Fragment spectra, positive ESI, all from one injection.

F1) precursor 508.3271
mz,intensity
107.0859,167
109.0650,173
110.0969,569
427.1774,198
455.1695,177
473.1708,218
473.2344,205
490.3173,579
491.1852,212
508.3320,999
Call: Neutral losses: H2O to 490.3173. Low-mass fragments fit 110.0969 C7H12N+, 109.0650 C7H9O+, 107.0859 C8H11+. Eluted at 6.2 min.

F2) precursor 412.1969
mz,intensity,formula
285.1488,241,C18H21O3+
303.1599,247,C18H23O4+
313.1437,348,C19H21O4+ (loss of CH9NO4)
317.1388,247,C18H21O5+ (loss of C2H9NO3)
331.1544,616,C19H23O5+ (loss of CH7NO3)
349.1652,447,C19H25O6+ (loss of CH5NO2)
359.1490,502,C20H23O6+ (loss of 2 H2O + NH3)
359.1866,186,
377.1589,999,
395.1697,553,
Call: Likely formula C20H26O8 ([M+NH4]+, ion C20H30NO8+). Eluted at 6.2 min.

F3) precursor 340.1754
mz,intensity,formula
80.0502,323,
84.0451,330,
91.0548,331,C7H7+
179.1068,425,C11H15O2+
221.1173,611,C13H17O3+
239.1276,357,
304.1916,359,
305.1388,577,C17H21O5+ (loss of H2O + NH3)
322.2016,999,
323.1493,510,C17H23O6+ (loss of NH3)
Call: Ion formula C17H26NO6+; adduct and structure open. Eluted at 6.2 min.

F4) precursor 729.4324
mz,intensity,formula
107.0860,84,C8H11+
124.1124,614,C8H14N+
135.0806,624,C9H11O+
150.1279,307,C10H16N+
163.1358,65,C11H17N+•
258.1855,294,C17H24NO+
276.1960,384,C17H26NO2+
497.3378,79,C30H45N2O4+
711.4231,178,C40H59N2O9+ (loss of H2O)
729.4330,999,precursor
Call: Best ion formula, uncertain: C40H61N2O10+. Eluted at 6.2 min.

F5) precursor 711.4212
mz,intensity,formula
93.0704,50,C7H9+
107.0860,116,C8H11+
124.1125,313,C8H14N+
135.0807,538,C9H11O+
150.1280,189,C10H16N+
258.1856,205,C17H24NO+
276.1965,94,C17H26NO2+
675.4009,204,C40H55N2O7+ (loss of 2 H2O)
693.4118,349,C40H57N2O8+ (loss of H2O)
711.4240,999,precursor
Call: Best ion formula, uncertain: C40H59N2O9+. Eluted at 6.2 min.

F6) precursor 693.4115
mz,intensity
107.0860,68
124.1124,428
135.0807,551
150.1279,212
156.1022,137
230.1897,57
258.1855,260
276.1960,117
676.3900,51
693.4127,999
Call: Low-mass fragments fit 156.1022 C8H14NO2+, 150.1279 C10H16N+, 135.0807 C9H11O+, 124.1124 C8H14N+, 107.0860 C8H11+. Ranked ion formulas (unconfirmed): C40H57N2O8+ 0.10. Eluted at 6.2 min.

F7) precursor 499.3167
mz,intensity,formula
79.0549,351,C6H7+
93.0704,290,C7H9+
95.0862,304,C7H11+
105.0704,246,C8H9+
107.0859,538,C8H11+
108.0813,999,C7H10N+
124.1124,598,C8H14N+
150.0913,204,C9H12NO+
176.0709,377,C10H10NO2+
194.0814,982,C10H12NO3+
Call: Best ion formula, uncertain: C29H43N2O5+. Eluted at 6.3 min.

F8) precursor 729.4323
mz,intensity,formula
107.0859,62,C8H11+
124.1123,999,C8H14N+
135.0805,926,C9H11O+
150.1278,478,C10H16N+
230.1904,111,C16H24N+
258.1852,606,C17H24NO+
276.1958,392,
497.3375,78,C30H45N2O4+
711.4215,114,
729.4323,840,precursor
Call: Best ion formula, uncertain: C40H61N2O10+. Eluted at 6.3 min.

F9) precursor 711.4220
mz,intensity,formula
91.0549,63,C7H7+
93.0705,60,C7H9+
107.0860,144,C8H11+
109.1017,68,C8H13+
124.1124,70,C8H14N+
135.0806,510,C9H11O+
657.3922,126,C40H53N2O6+ (loss of 3 H2O)
675.4016,518,C40H55N2O7+ (loss of 2 H2O)
693.4113,709,C40H57N2O8+ (loss of H2O)
711.4232,999,precursor
Call: Best ion formula, uncertain: C40H59N2O9+. Eluted at 6.3 min.

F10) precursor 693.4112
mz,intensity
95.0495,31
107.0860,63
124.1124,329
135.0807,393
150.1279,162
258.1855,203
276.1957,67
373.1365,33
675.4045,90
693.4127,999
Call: Neutral losses: H2O to 675.4045. Ranked ion formulas (unconfirmed): C32H61N4O10S+ 0.51. If C32H61N4O10S+: assigned ions: 675.4045 C32H59N4O9S+, 373.1365 C14H21N4O8+, 258.1855 C17H24NO+, 150.1279 C10H16N+, 135.0807 C9H11O+, 124.1124 C8H14N+, 107.0860 C8H11+, 95.0495 C6H7O+. Eluted at 6.4 min.

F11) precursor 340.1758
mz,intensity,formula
84.0450,383,
179.1068,463,C11H15O2+
221.1174,755,C13H17O3+
239.1276,432,
259.1333,521,C16H19O3+ (loss of CH7NO3)
277.1438,672,C16H21O4+ (loss of CH5NO2)
305.1383,999,
305.1747,473,
322.2021,461,
323.1490,973,C17H23O6+ (loss of NH3)
Call: Ion formula C17H26NO6+; adduct and structure open. Eluted at 6.4 min.

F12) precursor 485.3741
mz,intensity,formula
108.0812,351,C7H10N+
110.0968,168,C7H12N+
134.0965,505,C9H12N+
256.2060,123,C18H26N+
352.2845,95,
360.2896,88,
378.3003,133,
467.3635,89,C30H47N2O2+ (loss of H2O)
468.3474,106,C30H46NO3+ (loss of NH3)
485.3740,999,precursor
Call: Likely formula C30H48N2O3 ([M+H]+, ion C30H49N2O3+). Eluted at 6.4 min.

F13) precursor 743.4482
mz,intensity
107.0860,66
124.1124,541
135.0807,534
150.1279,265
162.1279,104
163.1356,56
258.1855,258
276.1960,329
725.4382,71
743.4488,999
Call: Ranked ion formulas (unconfirmed): C41H63N2O10+ 0.52. Top candidate: [M+H]+ of C41H62N2O10. If C41H63N2O10+: assigned ions: 725.4382 C41H61N2O9+, 276.1960 C17H26NO2+, 258.1855 C17H24NO+, 162.1279 C11H16N+, 150.1279 C10H16N+, 135.0807 C9H11O+, 124.1124 C8H14N+, 107.0860 C8H11+. Eluted at 6.5 min.

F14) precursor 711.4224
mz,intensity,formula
95.0498,49,C6H7O+
107.0859,118,C8H11+
110.0967,77,C7H12N+
124.1124,126,C8H14N+
135.0807,352,C9H11O+
150.1281,61,C10H16N+
258.1858,55,C17H24NO+
675.4028,178,C40H55N2O7+ (loss of 2 H2O)
693.4120,422,C40H57N2O8+ (loss of H2O)
711.4235,999,precursor
Call: Best ion formula, uncertain: C40H59N2O9+. Eluted at 6.5 min.

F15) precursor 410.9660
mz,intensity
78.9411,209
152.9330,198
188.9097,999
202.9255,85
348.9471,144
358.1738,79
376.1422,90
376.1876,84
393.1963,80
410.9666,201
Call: No annotation. Eluted at 6.5 min.

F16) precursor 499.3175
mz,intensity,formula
79.0550,291,C6H7+
93.0705,256,C7H9+
95.0861,219,C7H11+
105.0704,188,C8H9+
107.0860,290,C8H11+
108.0813,988,C7H10N+
124.1124,232,C8H14N+
150.0915,219,C9H12NO+
176.0708,403,C10H10NO2+
194.0815,999,C10H12NO3+
Call: Best ion formula, uncertain: C29H43N2O5+. Eluted at 6.5 min.

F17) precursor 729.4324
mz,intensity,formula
107.0860,194,C8H11+
110.0969,102,C7H12N+
112.0761,102,C6H10NO+
124.1125,117,C8H14N+
135.0807,643,C9H11O+
172.0971,125,C8H14NO3+
276.1961,125,C17H26NO2+
693.4133,196,C40H57N2O8+ (loss of 2 H2O)
711.4230,556,C40H59N2O9+ (loss of H2O)
729.4340,999,precursor
Call: Likely formula C40H60N2O10 ([M+H]+, ion C40H61N2O10+). Eluted at 6.5 min.

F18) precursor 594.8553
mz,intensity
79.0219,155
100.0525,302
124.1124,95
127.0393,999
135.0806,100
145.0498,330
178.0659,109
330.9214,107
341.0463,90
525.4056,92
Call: Low-mass fragments fit 135.0806 C9H11O+, 127.0393 C6H7O3+, 124.1124 C8H14N+. Eluted at 6.5 min.

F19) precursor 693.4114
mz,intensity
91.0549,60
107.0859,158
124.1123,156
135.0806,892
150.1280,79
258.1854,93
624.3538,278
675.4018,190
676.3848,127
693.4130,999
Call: Neutral losses: H2O to 675.4018. Ranked ion formulas (unconfirmed): C40H57N2O8+ 0.73; C32H61N4O10S+ 0.10. If C40H57N2O8+: fragments: 676.3848 C40H54NO8+, 675.4018 C40H55N2O7+, 624.3538 C36H50NO8+, 258.1854 C17H24NO+, 150.1280 C10H16N+, 135.0806 C9H11O+, 124.1123 C8H14N+, 107.0859 C8H11+, 91.0549 C7H7+. Eluted at 6.6 min.

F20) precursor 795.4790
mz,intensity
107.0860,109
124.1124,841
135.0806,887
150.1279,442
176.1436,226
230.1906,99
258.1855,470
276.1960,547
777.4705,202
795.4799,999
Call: Neutral losses: H2O to 777.4705. Low-mass fragments fit 150.1279 C10H16N+, 135.0806 C9H11O+, 124.1124 C8H14N+, 107.0860 C8H11+. Eluted at 6.7 min.

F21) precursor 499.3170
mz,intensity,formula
93.0704,646,C7H9+
95.0861,466,C7H11+
107.0860,714,C8H11+
108.0812,962,C7H10N+
124.1124,591,C8H14N+
126.0916,550,C7H12NO+
178.0864,756,C10H12NO2+
194.0813,999,C10H12NO3+
196.0970,843,C10H14NO3+
212.0918,814,C10H14NO4+
Call: Best ion formula, uncertain: C29H43N2O5+. A better scan would help confirm this. Eluted at 6.7 min.

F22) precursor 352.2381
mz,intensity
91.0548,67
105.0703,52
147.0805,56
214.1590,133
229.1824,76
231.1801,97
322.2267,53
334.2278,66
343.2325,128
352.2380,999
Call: Neutral losses: H2O to 334.2278. Low-mass fragments fit 105.0703 C8H9+, 91.0548 C7H7+. Eluted at 6.7 min.

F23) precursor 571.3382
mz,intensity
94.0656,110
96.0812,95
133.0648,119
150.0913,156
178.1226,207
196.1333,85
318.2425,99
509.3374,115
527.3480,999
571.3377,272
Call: Likely formula C32H46N2O7 ([M+H]+, ion C32H47N2O7+). Eluted at 6.7 min.

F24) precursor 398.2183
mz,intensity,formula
107.0859,207,C8H11+
124.1123,861,
135.0806,999,C9H11O+
150.1278,445,C10H16N+
176.1435,275,C12H18N+
258.1854,407,C17H24NO+
276.1959,650,C17H26NO2+
303.1587,232,
345.1697,407,C20H25O5+ (loss of 2 H2O + NH3)
363.1808,430,C20H27O6+ (loss of H2O + NH3)
Call: Best ion formula, uncertain: C20H32NO7+. Eluted at 6.7 min.

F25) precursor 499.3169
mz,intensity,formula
79.0549,281,C6H7+
93.0705,190,C7H9+
95.0861,157,C7H11+
105.0704,148,C8H9+
107.0860,190,C8H11+
108.0813,870,C7H10N+
119.0859,127,C9H11+
150.0915,178,C9H12NO+
176.0708,370,C10H10NO2+
194.0814,999,C10H12NO3+
Call: Best ion formula, uncertain: C29H43N2O5+. Eluted at 6.8 min.

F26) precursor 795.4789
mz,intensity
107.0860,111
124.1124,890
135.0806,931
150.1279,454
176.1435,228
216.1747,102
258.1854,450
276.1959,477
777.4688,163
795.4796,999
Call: Low-mass fragments fit 150.1279 C10H16N+, 135.0806 C9H11O+, 124.1124 C8H14N+, 107.0860 C8H11+. Eluted at 6.8 min.

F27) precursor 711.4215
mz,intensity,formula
91.0548,89,C7H7+
105.0704,86,C8H9+
107.0859,135,C8H11+
109.1017,110,C8H13+
135.0807,686,C9H11O+
639.3781,84,
657.3907,215,C40H53N2O6+ (loss of 3 H2O)
675.4012,960,C40H55N2O7+ (loss of 2 H2O)
693.4111,994,C40H57N2O8+ (loss of H2O)
711.4232,999,precursor
Call: Best ion formula, uncertain: C40H59N2O9+. Eluted at 6.8 min.

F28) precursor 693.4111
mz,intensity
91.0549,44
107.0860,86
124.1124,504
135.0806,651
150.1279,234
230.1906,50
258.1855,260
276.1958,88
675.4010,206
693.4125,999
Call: Ranked ion formulas (unconfirmed): C40H57N2O8+ 0.66. Top candidate: [M+H]+ of C40H56N2O8. If C40H57N2O8+: assigned ions: 675.4010 C40H55N2O7+, 276.1958 C17H26NO2+, 258.1855 C17H24NO+, 230.1906 C16H24N+, 150.1279 C10H16N+, 135.0806 C9H11O+, 124.1124 C8H14N+, 107.0860 C8H11+, 91.0549 C7H7+. Eluted at 6.8 min.

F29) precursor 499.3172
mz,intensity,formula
81.0706,220,C6H9+
93.0704,340,C7H9+
95.0861,265,C7H11+
105.0703,260,C8H9+
107.0859,329,C8H11+
108.0812,999,C7H10N+
119.0858,238,C9H11+
145.1013,225,
176.0707,882,C10H10NO2+
194.0813,751,C10H12NO3+
Call: Best ion formula, uncertain: C29H43N2O5+. Eluted at 6.9 min.

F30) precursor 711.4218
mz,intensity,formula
91.0549,55,C7H7+
97.0653,55,C6H9O+
107.0860,107,C8H11+
109.1016,69,C8H13+
124.1123,67,C8H14N+
135.0806,430,C9H11O+
657.3915,100,C40H53N2O6+ (loss of 3 H2O)
675.4012,466,C40H55N2O7+ (loss of 2 H2O)
693.4116,677,C40H57N2O8+ (loss of H2O)
711.4227,999,precursor
Call: Best ion formula, uncertain: C40H59N2O9+. Eluted at 6.9 min.

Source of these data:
Source given for the study: environmental samples
Mass spectrometer: Q Exactive
Preparation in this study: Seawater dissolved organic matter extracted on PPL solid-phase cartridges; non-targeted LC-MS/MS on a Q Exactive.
Extract: PPL solid-phase extraction
Material: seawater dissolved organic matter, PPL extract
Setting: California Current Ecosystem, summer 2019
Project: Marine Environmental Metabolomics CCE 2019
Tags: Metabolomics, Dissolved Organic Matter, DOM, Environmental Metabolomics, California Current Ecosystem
